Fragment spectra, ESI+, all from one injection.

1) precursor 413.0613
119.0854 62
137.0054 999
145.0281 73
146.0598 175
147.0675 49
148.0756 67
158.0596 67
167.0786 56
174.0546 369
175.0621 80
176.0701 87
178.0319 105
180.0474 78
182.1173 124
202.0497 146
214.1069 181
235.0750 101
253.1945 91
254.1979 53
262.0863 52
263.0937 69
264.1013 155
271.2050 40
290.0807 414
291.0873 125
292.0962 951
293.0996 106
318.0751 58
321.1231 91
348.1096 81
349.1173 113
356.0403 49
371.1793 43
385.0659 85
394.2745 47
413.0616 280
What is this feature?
Ion formula probably C22H14NaO7+. Another ion of the same compound would help confirm this. Much of the strong signal is not assigned to this ion. RT = 6.2 min

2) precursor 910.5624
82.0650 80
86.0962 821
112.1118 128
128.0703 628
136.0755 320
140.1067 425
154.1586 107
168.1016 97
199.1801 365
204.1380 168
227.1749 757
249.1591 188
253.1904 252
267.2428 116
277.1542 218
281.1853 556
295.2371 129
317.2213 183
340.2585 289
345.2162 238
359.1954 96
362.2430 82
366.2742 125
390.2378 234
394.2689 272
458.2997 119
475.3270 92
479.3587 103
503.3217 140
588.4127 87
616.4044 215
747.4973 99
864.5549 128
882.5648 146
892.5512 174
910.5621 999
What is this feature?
Losses from the precursor: H2O to 892.5512. Low-mass fragments fit 168.1016 C9H14NO2+, 154.1586 C10H20N+, 140.1067 C8H14NO+, 136.0755 C8H10NO+, 128.0703 C6H10NO2+, 112.1118 C7H14N+, 86.0962 C5H12N+, 82.0650 C5H8N+. Often a marker: 136.0755 (tyrosine immonium), 86.0962 (leucine or isoleucine immonium); isomers are possible. Formula: undetermined. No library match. RT = 6.2 min

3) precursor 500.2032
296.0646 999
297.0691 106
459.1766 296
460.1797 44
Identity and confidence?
Ion formula probably C28H31NNaO6+. Another ion of the same compound would help confirm this. RT = 6.4 min.
Peak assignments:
  296.0646 C15H13NaO5+•
  459.1766 C26H28NaO6+ (loss of C2H3N)

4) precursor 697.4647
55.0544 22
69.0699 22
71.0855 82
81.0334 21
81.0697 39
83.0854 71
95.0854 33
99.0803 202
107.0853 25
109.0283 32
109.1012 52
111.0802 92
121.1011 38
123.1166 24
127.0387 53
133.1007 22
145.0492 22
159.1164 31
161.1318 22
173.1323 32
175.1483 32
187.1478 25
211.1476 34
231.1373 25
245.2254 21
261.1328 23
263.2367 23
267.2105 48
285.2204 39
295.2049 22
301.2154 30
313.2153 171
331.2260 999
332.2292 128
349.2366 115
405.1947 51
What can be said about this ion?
Tentative formulas, best first: C34H69N2O10S+ (score 0.65, explains 96%); C42H65O8+ (score 0.20, explains 90%). The first would be C34H65NO10S as [M+NH4]+. If C34H69N2O10S+: main product ions: 349.2366 C21H33O4+, 331.2260 C21H31O3+, 313.2153 C21H29O2+, 267.2105 C20H27+, 127.0387 C6H7O3+, 111.0802 C7H11O+, 109.1012 C8H13+, 99.0803 C6H11O+, 83.0854 C6H11+, 71.0855 C5H11+. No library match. RT = 6.3 min

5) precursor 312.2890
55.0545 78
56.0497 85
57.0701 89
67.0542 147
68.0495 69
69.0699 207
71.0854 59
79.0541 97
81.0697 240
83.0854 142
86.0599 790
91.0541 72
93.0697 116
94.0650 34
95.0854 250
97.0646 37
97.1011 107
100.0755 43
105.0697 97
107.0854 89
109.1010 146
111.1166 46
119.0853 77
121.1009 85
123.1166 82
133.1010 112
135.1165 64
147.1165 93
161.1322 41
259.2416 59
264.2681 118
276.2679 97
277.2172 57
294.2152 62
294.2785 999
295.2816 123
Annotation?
A weak lead: SPB 19:2;O2, C19H37NO2, [M+H]+. RT = 6.1 min.
Peak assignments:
  55.0545 C4H7+
  56.0497 C3H6N+
  57.0701 C4H9+
  67.0542 C5H7+
  68.0495 C4H6N+
  69.0699 C5H9+
  71.0854 C5H11+
  79.0541 C6H7+
  81.0697 C6H9+
  83.0854 C6H11+
  86.0599 C4H8NO+
  91.0541 C7H7+
  93.0697 C7H9+
  95.0854 C7H11+
  97.1011 C7H13+
  100.0755 C5H10NO+
  105.0697 C8H9+
  107.0854 C8H11+
  109.1010 C8H13+
  111.1166 C8H15+
  119.0853 C9H11+
  123.1166 C9H15+
  133.1010 C10H13+
  135.1165 C10H15+
  147.1165 C11H15+
  161.1322 C12H17+
  259.2416 C19H31+ (loss of 2 H2O + NH3)
  264.2681 C18H34N+ (loss of CH4O2)
  276.2679 C19H34N+ (loss of 2 H2O)
  294.2785 C19H36NO+ (loss of H2O)

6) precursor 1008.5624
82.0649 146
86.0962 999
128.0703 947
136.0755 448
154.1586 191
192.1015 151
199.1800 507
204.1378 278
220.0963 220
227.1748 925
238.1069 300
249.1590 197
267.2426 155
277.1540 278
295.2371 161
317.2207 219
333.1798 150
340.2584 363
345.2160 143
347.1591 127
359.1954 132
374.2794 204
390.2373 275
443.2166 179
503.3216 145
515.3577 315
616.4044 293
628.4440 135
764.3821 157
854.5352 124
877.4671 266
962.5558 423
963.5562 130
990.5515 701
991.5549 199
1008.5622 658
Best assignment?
Losses from the precursor: H2O to 990.5515, CH2O2 to 962.5558. Low-mass fragments fit 154.1586 C10H20N+, 136.0755 C8H10NO+, 128.0703 C6H10NO2+, 86.0962 C5H12N+, 82.0649 C5H8N+. Often a marker: 136.0755 (tyrosine immonium), 86.0962 (leucine or isoleucine immonium); isomers are possible. Formula: undetermined. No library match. RT = 6.3 min

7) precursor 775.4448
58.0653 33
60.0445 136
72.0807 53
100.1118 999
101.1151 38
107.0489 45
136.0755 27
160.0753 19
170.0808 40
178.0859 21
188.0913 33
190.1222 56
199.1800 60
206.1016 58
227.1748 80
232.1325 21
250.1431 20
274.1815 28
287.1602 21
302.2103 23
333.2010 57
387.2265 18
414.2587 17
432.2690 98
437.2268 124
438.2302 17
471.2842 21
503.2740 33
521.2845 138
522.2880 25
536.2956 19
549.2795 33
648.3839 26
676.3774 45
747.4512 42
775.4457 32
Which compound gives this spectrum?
Low-mass fragments fit 100.1118 C6H14N+, 72.0807 C4H10N+, 60.0445 C2H6NO+. Formula: undetermined. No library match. RT = 6.3 min

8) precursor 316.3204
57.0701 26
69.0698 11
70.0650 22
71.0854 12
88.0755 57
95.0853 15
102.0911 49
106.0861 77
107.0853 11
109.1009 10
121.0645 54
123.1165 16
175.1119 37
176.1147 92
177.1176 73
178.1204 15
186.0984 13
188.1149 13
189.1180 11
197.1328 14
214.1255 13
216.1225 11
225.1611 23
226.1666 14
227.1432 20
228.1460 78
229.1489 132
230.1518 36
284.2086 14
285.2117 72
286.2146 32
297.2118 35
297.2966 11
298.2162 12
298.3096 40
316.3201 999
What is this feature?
Ion formula C19H42NO2+; adduct and structure open. This scan alone may not settle the call. RT = 6.4 min

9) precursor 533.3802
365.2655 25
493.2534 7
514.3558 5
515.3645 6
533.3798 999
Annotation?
Ion formula probably C30H54NaO6+. RT = 6.2 min.
Chance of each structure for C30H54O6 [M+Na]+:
  CC(C)=CCCC(C)(O)C(O)CCC(C)(O)C1CCC(C2(C)CCC(C(C)(O)CCC=C(C)C)O2)O1, p=12%
  something else, p=88%
Peak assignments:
  365.2655 C20H38NaO4+
  533.3798 precursor

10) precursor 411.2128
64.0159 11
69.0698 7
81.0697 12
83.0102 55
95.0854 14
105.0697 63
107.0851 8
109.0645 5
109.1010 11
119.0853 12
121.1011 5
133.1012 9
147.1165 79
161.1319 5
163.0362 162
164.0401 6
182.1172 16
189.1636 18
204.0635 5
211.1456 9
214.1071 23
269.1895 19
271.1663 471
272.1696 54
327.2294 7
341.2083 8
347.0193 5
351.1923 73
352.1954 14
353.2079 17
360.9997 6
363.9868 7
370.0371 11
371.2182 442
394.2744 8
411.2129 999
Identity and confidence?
C23H32NaO5+; most likely C23H32O5 as [M+Na]+. No structure assigned. RT = 6.3 min.
Chance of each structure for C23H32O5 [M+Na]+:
  Tricycloalternarene b, CC(=O)OCC(C)=CCCC(C)C1=CCC2(C)OC3=C(CC12)C(=O)C(O)CC3, p=11%
  something else, p=89%
Peak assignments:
  83.0102 C2H4NaO2+
  105.0697 C8H9+
  147.1165 C11H15+
  163.0362 C7H8NaO3+
  269.1895 C19H25O+
  271.1663 C16H24NaO2+
  351.1923 C21H28NaO3+ (loss of C2H4O2)
  411.2129 precursor

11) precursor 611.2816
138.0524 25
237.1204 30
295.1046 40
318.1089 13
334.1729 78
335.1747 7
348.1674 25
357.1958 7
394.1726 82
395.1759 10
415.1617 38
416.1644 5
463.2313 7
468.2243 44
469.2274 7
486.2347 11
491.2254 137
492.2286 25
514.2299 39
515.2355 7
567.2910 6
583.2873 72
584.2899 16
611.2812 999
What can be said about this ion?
Ion formula probably C33H40N4NaO6+. RT = 6.2 min.
Chance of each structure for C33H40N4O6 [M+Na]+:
  CC(C)C1NC(=O)C2CCCN2C(=O)C(Cc2ccccc2)NC(=O)C(Cc2ccccc2)OC(=O)C2CCCN2C1=O (in silico), p=13%
  something else, p=87%
Peak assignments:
  138.0524 C5H9NNaO2+
  237.1204 C10H18N2NaO3+
  295.1046 C15H16N2NaO3+
  318.1089 C18H17NNaO3+
  334.1729 C15H25N3NaO4+
  348.1674 C19H23N3NaO2+
  357.1958 C24H25N2O+
  394.1726 C20H25N3NaO4+
  415.1617 C23H24N2NaO4+
  463.2313 C24H32N4NaO4+
  468.2243 C27H31N3NaO3+
  486.2347 C27H33N3NaO4+
  491.2254 C25H32N4NaO5+
  514.2299 C28H33N3NaO5+ (loss of C5H7NO)
  583.2873 C32H40N4NaO5+ (loss of CO)
  611.2812 precursor

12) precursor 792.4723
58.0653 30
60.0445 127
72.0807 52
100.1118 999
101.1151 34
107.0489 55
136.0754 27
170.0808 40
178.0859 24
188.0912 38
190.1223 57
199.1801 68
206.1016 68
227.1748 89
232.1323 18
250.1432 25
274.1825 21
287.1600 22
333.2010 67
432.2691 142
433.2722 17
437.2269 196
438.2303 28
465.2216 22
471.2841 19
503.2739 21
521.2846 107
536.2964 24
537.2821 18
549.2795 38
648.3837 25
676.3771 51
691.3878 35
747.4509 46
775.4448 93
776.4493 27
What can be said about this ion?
Low-mass fragments fit 107.0489 C7H7O+, 100.1118 C6H14N+, 72.0807 C4H10N+, 60.0445 C2H6NO+. Formula: undetermined. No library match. RT = 6.4 min

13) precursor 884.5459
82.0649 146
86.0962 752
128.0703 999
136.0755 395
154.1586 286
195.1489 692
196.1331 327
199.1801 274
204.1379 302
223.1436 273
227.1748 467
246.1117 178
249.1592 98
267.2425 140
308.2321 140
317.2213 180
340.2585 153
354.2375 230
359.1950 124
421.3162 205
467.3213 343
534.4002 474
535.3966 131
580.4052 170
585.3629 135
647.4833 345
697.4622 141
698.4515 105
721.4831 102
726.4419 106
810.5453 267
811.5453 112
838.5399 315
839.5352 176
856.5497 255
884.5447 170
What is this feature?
Losses from the precursor: CO to 856.5497, CH2O2 to 838.5399, C2H2O3 to 810.5453. Low-mass fragments fit 154.1586 C10H20N+, 136.0755 C8H10NO+, 128.0703 C6H10NO2+, 86.0962 C5H12N+, 82.0649 C5H8N+. Often a marker: 136.0755 (tyrosine immonium), 86.0962 (leucine or isoleucine immonium); isomers are possible. Formula: undetermined. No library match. RT = 6.2 min

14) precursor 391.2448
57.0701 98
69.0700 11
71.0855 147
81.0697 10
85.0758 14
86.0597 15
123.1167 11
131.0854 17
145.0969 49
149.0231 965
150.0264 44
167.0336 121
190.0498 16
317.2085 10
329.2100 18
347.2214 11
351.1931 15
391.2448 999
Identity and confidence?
C21H36NaO5+; most likely C21H36O5 as [M+Na]+. No structure assigned. This scan alone may not settle the call. RT = 6.2 min.
Peak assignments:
  57.0701 C4H9+
  71.0855 C5H11+
  149.0231 C8H5O3+
  167.0336 C8H7O4+
  391.2448 precursor

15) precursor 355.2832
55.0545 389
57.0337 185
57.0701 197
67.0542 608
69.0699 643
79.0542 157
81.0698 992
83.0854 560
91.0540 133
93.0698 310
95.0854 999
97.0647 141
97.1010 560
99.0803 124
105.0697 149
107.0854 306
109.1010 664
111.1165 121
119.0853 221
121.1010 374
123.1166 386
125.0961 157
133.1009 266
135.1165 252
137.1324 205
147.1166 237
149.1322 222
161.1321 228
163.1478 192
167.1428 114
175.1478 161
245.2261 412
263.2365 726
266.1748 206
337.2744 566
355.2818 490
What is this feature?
C21H39O4+; most likely C21H38O4 as [M+H]+. No structure assigned. RT = 6.2 min.
Peak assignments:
  55.0545 C4H7+
  57.0337 C3H5O+
  57.0701 C4H9+
  67.0542 C5H7+
  69.0699 C5H9+
  79.0542 C6H7+
  81.0698 C6H9+
  83.0854 C6H11+
  91.0540 C7H7+
  93.0698 C7H9+
  95.0854 C7H11+
  97.0647 C6H9O+
  97.1010 C7H13+
  99.0803 C6H11O+
  105.0697 C8H9+
  107.0854 C8H11+
  109.1010 C8H13+
  111.1165 C8H15+
  119.0853 C9H11+
  123.1166 C9H15+
  125.0961 C8H13O+
  133.1009 C10H13+
  135.1165 C10H15+
  137.1324 C10H17+
  147.1166 C11H15+
  149.1322 C11H17+
  161.1321 C12H17+
  163.1478 C12H19+
  167.1428 C11H19O+
  175.1478 C13H19+
  245.2261 C18H29+
  263.2365 C18H31O+ (loss of C3H8O3)
  355.2818 precursor

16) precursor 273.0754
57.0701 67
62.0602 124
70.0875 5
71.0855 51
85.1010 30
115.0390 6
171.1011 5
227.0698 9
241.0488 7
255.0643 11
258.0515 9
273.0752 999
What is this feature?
C15H13O5+; most likely C15H12O5 as [M+H]+. No structure assigned. RT = 6.1 min

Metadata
Species: Alternaria
Acquired on: Q Exactive
Time: 3 weeks
Material: fungal culture extract
Extract: ethyl acetate
Method: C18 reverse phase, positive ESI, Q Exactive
Title: Chemical and Genetic Fungal Diversity
